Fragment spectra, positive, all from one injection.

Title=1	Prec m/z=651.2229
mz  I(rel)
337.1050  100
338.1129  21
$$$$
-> The ion is C36H36NaO10+. A better scan would help confirm this. (p = 0.93). RT 387 s.

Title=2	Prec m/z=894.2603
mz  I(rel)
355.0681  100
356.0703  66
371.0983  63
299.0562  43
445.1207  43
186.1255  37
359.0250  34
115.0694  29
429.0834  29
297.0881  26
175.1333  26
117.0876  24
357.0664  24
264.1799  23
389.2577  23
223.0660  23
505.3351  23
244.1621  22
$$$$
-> Likely siloxane background ion. A better scan would help confirm this. (p = 0.93). RT 410 s.

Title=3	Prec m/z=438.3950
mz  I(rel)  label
172.1337  100  C9H18NO2+
438.3943  96  precursor
133.0821  17
144.1362  14  C8H18NO+
173.1402  13
83.0783  12
109.0939  11
330.7031  11
242.2195  11
139.9878  10
196.1280  10
108.0796  10  C7H10N+
84.0389  9
169.9972  9
233.0455  9
394.9680  9
154.1223  9  C9H16NO+
175.1260  8
$$$$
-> Tentative composition C27H52NO3+. A better scan would help confirm this. (p = 0.71). RT 404 s.

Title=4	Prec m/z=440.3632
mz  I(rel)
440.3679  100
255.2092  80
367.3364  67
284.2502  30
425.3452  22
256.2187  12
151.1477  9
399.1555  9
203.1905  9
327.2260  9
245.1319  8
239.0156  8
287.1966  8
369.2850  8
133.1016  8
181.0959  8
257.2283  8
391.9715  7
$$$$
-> Fragments with one fitting formula: 151.1477 C11H19+. Ranked ion formulas (unconfirmed): C28H46N3O+, score 0.16. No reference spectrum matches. RT 390 s.

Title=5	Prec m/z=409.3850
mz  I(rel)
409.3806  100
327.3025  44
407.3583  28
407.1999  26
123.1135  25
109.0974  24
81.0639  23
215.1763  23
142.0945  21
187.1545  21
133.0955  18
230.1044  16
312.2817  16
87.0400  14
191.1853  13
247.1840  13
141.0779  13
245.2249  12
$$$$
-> Tentative composition C30H49+. A better scan would help confirm this. Much of the strong signal is not assigned to this ion. RT 394 s.

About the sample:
Sample origin: Homo sapiens
Instrument: maXis
Material: skin
Clinical group: healthy
Dataset: DrugMetabolism
MassIVE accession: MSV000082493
